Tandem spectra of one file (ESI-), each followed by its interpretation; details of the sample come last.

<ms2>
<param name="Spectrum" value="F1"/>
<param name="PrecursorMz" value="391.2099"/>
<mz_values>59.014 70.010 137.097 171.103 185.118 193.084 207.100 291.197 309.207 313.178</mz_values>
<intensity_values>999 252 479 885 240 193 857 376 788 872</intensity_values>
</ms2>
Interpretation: By mass alone: 59.014 C2H3O2-. No formula scored well. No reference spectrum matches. Collision energy 27.5.

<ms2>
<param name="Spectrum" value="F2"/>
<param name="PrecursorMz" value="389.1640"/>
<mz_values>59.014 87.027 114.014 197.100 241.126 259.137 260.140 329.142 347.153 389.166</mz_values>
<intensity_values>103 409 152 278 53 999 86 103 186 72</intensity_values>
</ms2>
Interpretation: Mass differences fit C2H2O to 347.153. By mass alone: 59.014 C2H3O2-. Tentative formulas, best first: C18H29O7S-, score 0.39. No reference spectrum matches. Collision energy 27.5.

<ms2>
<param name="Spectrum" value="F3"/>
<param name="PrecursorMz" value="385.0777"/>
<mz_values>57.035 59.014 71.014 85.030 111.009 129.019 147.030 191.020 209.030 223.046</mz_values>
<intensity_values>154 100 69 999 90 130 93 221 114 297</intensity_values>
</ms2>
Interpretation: [M-H]- of C16H18O11, probably O-Feruloylgalactaric acid, COc1cc(C=CC(=O)OC(C(=O)O)C(O)C(O)C(O)C(=O)O)ccc1O. Likely class: Organooxygen compounds. Collision energy 27.5.
Chance of each structure for C16H18O11 [M-H]-: O-Feruloylgalactaric acid, COc1cc(C=CC(=O)OC(C(=O)O)C(O)C(O)C(O)C(=O)O)ccc1O: 0.80; something else: 0.20
Peaks: 57.035: C3H5O-; 59.014: C2H3O2- acetate or sugar cross-ring ion; 71.014: C3H3O2-; 85.030: C4H5O2-; 111.009: C5H3O3-; 129.019: C5H5O4-; 147.030: C5H7O5-; 191.020: C6H7O7- (*C(C(=O)O)C(O)C(O)C(O)C(=O)O); 209.030: C6H9O8- (*OC(C(=O)O)C(O)C(O)C(O)C(=O)O); 223.046: C7H11O8-

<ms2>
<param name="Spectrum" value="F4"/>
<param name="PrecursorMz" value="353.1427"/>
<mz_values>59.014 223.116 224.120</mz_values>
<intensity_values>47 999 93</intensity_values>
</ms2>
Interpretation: Tentative formulas, best first: C18H25O5S-, score 0.38. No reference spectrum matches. Collision energy 27.5.

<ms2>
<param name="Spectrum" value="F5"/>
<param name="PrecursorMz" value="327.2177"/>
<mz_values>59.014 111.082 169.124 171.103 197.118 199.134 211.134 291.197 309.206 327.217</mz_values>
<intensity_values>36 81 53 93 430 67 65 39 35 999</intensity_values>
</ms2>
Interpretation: Likely formula C18H32O5 ([M-H]-, ion C18H31O5-). Likely class: Fatty Acyls. Collision energy 27.5.
Peaks: 59.014: C2H3O2-; 111.082: C7H11O-; 169.124: C10H17O2-; 171.103: C9H15O3-; 197.118: C11H17O3-; 199.134: C11H19O3-; 211.134: C12H19O3-; 291.197: C18H27O3- (loss of 2 H2O); 327.217: C18H31O5- precursor

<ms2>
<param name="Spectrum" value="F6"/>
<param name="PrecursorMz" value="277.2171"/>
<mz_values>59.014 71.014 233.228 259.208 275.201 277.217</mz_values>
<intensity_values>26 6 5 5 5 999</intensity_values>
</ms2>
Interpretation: Likely formula C18H30O2 ([M-H]-, ion C18H29O2-). Collision energy 27.5.
Peaks: 59.014: C2H3O2-; 71.014: C3H3O2-; 233.228: C17H29- (loss of CO2); 259.208: C18H27O- (loss of H2O); 277.217: C18H29O2- precursor

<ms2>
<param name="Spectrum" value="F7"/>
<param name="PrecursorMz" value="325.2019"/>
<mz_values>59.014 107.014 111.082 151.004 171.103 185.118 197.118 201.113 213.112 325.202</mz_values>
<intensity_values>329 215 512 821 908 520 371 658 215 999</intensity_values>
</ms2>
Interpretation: A weak lead: FA 18:3;O3, C18H30O5, [M-H]-. Collision energy 27.5.
Peaks: 59.014: C2H3O2-; 111.082: C7H11O-; 171.103: C9H15O3-; 185.118: C10H17O3-; 197.118: C11H17O3-; 201.113: C10H17O4-; 325.202: C18H29O5- precursor

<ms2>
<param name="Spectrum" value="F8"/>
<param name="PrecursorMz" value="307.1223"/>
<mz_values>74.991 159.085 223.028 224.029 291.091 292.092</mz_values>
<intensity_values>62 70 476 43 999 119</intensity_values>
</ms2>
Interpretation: Tentative formulas, best first: C13H23O6S-, score 0.63; C16H20ClN2O2-, score 0.35. If right, neutral C13H24O6S, [M-H]-. Assuming C13H23O6S-: fragments: 291.091 C12H19O6S-, 223.028 C7H11O6S-, 159.085 C8H15OS-, 74.991 C2H3OS-. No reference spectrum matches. Collision energy 27.5.

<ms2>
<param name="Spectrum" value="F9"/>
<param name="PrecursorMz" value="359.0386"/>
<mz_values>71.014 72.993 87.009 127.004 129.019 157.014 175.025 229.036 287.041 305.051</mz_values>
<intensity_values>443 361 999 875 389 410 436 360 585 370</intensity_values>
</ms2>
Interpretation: Best ion formula, uncertain: C11H16ClO11-. Collision energy 27.5.
Peaks: 71.014: C3H3O2-; 72.993: C2HO3-; 87.009: C3H3O3-; 127.004: C5H3O4-; 129.019: C5H5O4-; 157.014: C6H5O5-; 175.025: C6H7O6-; 229.036: C9H9O7-; 305.051: C11H13O10- (loss of H3ClO)

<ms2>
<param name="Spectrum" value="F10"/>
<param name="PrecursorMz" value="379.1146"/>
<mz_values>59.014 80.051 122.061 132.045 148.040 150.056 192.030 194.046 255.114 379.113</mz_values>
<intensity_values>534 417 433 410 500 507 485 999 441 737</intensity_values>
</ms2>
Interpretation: Tentative formulas, best first: C17H19N2O8-, score 0.85. If right, neutral C17H20N2O8, [M-H]-. Assuming C17H19N2O8-: fragments: 255.114 C15H15N2O2-, 194.046 C9H8NO4-, 192.030 C9H6NO4-, 150.056 C8H8NO2-, 148.040 C8H6NO2-, 132.045 C8H6NO-, 122.061 C7H8NO-, 80.051 C5H6N-, 59.014 C2H3O2-. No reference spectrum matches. Collision energy 27.5.

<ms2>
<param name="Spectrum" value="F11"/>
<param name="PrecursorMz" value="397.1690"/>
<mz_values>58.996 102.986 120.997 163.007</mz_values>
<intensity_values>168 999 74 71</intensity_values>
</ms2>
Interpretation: Likely formula C20H30O6S ([M-H]-, ion C20H29O6S-). Collision energy 27.5.
Peaks: 58.996: C2H3S-; 102.986: C3H3O2S-; 120.997: C3H5O3S-; 163.007: C5H7O4S-

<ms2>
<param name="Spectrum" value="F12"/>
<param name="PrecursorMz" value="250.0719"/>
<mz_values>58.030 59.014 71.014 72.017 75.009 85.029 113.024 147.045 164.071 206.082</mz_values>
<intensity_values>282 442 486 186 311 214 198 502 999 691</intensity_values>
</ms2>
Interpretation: Mass differences fit CO2 to 206.082, C3H2O3 to 164.071. By mass alone: 113.024 C5H5O3-, 85.029 C4H5O2-, 75.009 C2H3O3-, 71.014 C3H3O2-, 59.014 C2H3O2-, 58.030 C2H4NO-. No formula scored well. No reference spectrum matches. Collision energy 27.5.

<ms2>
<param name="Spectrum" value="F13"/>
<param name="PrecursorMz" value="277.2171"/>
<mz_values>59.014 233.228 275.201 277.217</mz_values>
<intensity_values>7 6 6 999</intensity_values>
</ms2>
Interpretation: A weak lead: FA 18:3, C18H30O2, [M-H]-. Collision energy 27.5.
Peaks: 59.014: C2H3O2-; 233.228: C17H29- (loss of CO2); 277.217: C18H29O2- precursor

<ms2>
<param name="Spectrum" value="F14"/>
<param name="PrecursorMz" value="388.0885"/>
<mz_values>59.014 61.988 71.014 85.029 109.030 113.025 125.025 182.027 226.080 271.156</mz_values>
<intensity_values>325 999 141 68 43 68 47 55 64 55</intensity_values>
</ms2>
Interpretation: Best ion formula, uncertain: C15H18NO11-. Collision energy 27.5.
Peaks: 59.014: C2H3O2-; 71.014: C3H3O2-; 85.029: C4H5O2-; 109.030: C6H5O2-; 113.025: C5H5O3-; 125.025: C6H5O3-

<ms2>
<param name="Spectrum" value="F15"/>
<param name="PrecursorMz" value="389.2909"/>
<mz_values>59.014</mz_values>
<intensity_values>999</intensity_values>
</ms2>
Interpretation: Best ion formula, uncertain: C21H41O6-. Collision energy 27.5.
Peaks: 59.014: C2H3O2-

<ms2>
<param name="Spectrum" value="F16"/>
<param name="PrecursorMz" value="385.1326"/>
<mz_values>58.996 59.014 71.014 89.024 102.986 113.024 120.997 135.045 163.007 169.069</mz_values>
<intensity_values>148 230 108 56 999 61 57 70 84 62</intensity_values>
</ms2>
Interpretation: Best ion formula, uncertain: C18H25O7S-. Collision energy 27.5.
Peaks: 58.996: C2H3S-; 59.014: C2H3O2-; 71.014: C3H3O2-; 89.024: C3H5O3-; 102.986: C3H3O2S-; 113.024: C5H5O3-; 120.997: C3H5O3S-; 135.045: C8H7O2-; 163.007: C5H7O4S-; 169.069: C9H13OS-

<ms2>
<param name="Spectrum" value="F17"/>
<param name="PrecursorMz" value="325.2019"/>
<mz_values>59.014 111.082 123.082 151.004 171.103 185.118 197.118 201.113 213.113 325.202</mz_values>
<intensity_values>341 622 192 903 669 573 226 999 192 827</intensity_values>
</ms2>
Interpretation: A weak lead: FA 18:3;O3, C18H30O5, [M-H]-. Collision energy 27.5.
Peaks: 59.014: C2H3O2-; 111.082: C7H11O-; 123.082: C8H11O-; 171.103: C9H15O3-; 185.118: C10H17O3-; 197.118: C11H17O3-; 201.113: C10H17O4-; 213.113: C11H17O4-; 325.202: C18H29O5- precursor

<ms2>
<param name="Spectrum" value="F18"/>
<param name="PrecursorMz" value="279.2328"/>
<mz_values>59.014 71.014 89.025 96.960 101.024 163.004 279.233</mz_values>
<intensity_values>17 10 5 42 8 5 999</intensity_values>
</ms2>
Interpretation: The ion is C18H31O2-. Collision energy 27.5.

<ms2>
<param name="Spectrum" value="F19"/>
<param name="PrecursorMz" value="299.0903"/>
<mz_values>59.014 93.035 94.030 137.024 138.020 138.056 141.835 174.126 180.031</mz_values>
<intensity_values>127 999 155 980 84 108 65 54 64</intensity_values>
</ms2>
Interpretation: By mass alone: 138.056 C7H8NO2-, 94.030 C5H4NO-, 93.035 C6H5O-, 59.014 C2H3O2-. No formula scored well. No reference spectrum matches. Collision energy 27.5.

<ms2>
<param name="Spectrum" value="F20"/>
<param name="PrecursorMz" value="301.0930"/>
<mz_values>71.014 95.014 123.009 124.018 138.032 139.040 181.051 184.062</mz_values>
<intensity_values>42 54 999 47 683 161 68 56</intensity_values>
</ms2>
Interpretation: [M-H]- of C13H18O8; a weak lead is Tachioside, COc1cc(OC2OC(CO)C(O)C(O)C2O)ccc1O or something close to it. Collision energy 27.5.
Chance of each structure for C13H18O8 [M-H]-: Tachioside, COc1cc(OC2OC(CO)C(O)C(O)C2O)ccc1O: 0.18; Methoxybenzenediol + O-Hex, COc1cc(O)ccc1OC1OC(CO)C(O)C(O)C1O: 0.05; something else: 0.77
Peaks: 71.014: C3H3O2-; 95.014: C5H3O2-; 138.032: C7H6O3-•; 139.040: C7H7O3-; 181.051: C9H9O4-

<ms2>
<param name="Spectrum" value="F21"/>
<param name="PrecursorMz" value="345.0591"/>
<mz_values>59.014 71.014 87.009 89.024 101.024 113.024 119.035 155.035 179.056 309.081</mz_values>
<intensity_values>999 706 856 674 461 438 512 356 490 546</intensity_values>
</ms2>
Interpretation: Likely formula C11H18O10 ([M+Cl]-, ion C11H18ClO10-). Collision energy 27.5.
Peaks: 59.014: C2H3O2-; 71.014: C3H3O2-; 87.009: C3H3O3-; 89.024: C3H5O3-; 101.024: C4H5O3-; 113.024: C5H5O3-; 119.035: C4H7O4-; 155.035: C7H7O4-; 179.056: C6H11O6-

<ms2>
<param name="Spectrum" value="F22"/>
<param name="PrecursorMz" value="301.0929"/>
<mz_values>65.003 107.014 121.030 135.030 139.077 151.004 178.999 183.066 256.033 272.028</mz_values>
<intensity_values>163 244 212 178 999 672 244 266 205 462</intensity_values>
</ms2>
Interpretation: Best ion formula, uncertain: C13H17O8-. Collision energy 27.5.
Peaks: 65.003: C4HO-; 121.030: C7H5O2-; 135.030: C4H7O5-; 139.077: C8H11O2-; 183.066: C9H11O4-

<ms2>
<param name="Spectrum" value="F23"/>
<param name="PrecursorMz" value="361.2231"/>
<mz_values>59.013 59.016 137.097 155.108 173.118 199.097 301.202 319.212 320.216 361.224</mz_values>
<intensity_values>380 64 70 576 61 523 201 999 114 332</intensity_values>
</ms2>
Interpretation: The ion is C18H33O7-. Collision energy 27.5.

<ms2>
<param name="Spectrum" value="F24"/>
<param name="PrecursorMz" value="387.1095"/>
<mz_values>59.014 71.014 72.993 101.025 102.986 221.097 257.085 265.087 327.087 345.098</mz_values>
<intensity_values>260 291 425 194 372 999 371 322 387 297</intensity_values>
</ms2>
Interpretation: Best ion formula, uncertain: C20H19O8-. Collision energy 27.5.
Peaks: 59.014: C2H3O2-; 71.014: C3H3O2-; 72.993: C2HO3-; 101.025: C4H5O3-; 221.097: C16H13O-; 265.087: C17H13O3-; 327.087: C18H15O6- (loss of C2H4O2); 345.098: C18H17O7- (loss of C2H2O)

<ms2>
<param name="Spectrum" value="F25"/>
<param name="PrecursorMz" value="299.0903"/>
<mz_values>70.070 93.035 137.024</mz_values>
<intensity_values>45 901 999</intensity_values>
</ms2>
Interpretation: Tentative formulas, best first: C10H20O8P-, score 0.62. Assuming C10H20O8P-: fragment formulas: 137.024 C7H5O3-, 93.035 C6H5O-. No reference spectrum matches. Collision energy 27.5.

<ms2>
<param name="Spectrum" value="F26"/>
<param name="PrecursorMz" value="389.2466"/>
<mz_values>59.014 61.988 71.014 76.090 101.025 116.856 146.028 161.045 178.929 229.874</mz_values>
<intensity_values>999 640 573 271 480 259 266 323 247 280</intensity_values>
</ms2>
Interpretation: By mass alone: 101.025 C4H5O3-, 71.014 C3H3O2-, 59.014 C2H3O2-. No formula scored well. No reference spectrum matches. Collision energy 27.5.

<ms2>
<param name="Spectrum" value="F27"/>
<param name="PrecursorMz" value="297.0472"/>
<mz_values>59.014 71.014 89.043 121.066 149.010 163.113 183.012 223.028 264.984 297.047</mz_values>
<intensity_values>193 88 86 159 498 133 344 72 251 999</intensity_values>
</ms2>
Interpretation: By mass alone: 71.014 C3H3O2-, 59.014 C2H3O2-. No formula scored well. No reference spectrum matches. Collision energy 27.5.

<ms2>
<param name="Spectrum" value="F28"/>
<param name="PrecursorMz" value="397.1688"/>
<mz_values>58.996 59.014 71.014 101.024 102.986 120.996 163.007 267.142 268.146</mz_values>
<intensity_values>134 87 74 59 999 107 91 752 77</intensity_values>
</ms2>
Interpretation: Likely formula C20H30O6S ([M-H]-, ion C20H29O6S-). Collision energy 27.5.
Peaks: 58.996: C2H3S-; 59.014: C2H3O2-; 71.014: C3H3O2-; 101.024: C4H5O3-; 102.986: C3H3O2S-; 120.996: C3H5O3S-; 163.007: C5H7O4S-; 267.142: C15H23O2S-

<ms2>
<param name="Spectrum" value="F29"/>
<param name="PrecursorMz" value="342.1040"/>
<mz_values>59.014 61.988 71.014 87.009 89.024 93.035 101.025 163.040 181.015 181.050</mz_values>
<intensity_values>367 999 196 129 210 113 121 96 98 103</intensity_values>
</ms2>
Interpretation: Tentative formulas, best first: C11H20NO11-, score 0.88. Assuming C11H20NO11-: fragments: 181.050 C9H9O4-, 181.015 C8H5O5-, 163.040 C9H7O3-, 101.025 C4H5O3-, 93.035 C6H5O-, 89.024 C3H5O3-, 87.009 C3H3O3-, 71.014 C3H3O2-, 59.014 C2H3O2-. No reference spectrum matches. Collision energy 27.5.

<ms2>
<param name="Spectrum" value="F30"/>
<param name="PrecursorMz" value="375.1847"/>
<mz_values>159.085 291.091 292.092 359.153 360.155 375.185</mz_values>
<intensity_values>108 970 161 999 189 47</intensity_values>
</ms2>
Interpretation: Tentative formulas, best first: C21H28ClN2O2-, score 0.20; C18H31O6S-, score 0.12. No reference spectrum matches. Collision energy 27.5.

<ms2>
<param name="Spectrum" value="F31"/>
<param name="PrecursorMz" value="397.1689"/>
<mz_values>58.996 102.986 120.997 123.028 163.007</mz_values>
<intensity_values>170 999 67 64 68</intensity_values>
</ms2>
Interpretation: Likely formula C20H30O6S ([M-H]-, ion C20H29O6S-). Collision energy 27.5.
Peaks: 58.996: C2H3S-; 102.986: C3H3O2S-; 120.997: C3H5O3S-; 123.028: C7H7S-; 163.007: C5H7O4S-

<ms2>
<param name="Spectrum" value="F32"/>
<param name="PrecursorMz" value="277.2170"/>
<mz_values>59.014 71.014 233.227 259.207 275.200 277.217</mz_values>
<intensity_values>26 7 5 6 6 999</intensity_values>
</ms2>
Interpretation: Likely formula C18H30O2 ([M-H]-, ion C18H29O2-). Collision energy 27.5.
Peaks: 59.014: C2H3O2-; 71.014: C3H3O2-; 233.227: C17H29- (loss of CO2); 259.207: C18H27O- (loss of H2O); 277.217: C18H29O2- precursor

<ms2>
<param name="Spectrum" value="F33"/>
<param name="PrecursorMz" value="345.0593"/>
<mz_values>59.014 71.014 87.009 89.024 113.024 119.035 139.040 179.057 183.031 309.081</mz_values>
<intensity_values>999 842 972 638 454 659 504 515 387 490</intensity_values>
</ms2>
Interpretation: Likely formula C11H18O10 ([M+Cl]-, ion C11H18ClO10-). Collision energy 27.5.
Peaks: 59.014: C2H3O2-; 71.014: C3H3O2-; 87.009: C3H3O3-; 89.024: C3H5O3-; 113.024: C5H5O3-; 119.035: C4H7O4-; 139.040: C7H7O3-; 179.057: C6H11O6-; 183.031: C8H7O5-

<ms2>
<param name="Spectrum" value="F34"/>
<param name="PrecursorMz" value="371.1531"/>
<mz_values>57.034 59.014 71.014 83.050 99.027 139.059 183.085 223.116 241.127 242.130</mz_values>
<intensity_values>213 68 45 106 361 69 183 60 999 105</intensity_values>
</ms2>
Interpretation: Best ion formula, uncertain: C18H27O6S-. Collision energy 27.5.
Peaks: 57.034: C3H5O-; 59.014: C2H3O2-; 71.014: C3H3O2-; 83.050: C5H7O-; 99.027: C5H7S-; 139.059: C8H11S-; 183.085: C10H15OS-; 223.116: C13H19OS-; 241.127: C13H21O2S-

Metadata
Species named by the depositors: Euonymus alatus
Mass spectrometer: Q Exactive
Project: Reference metabolome of Euonymus alatus, several tissues, redundant spectra removed
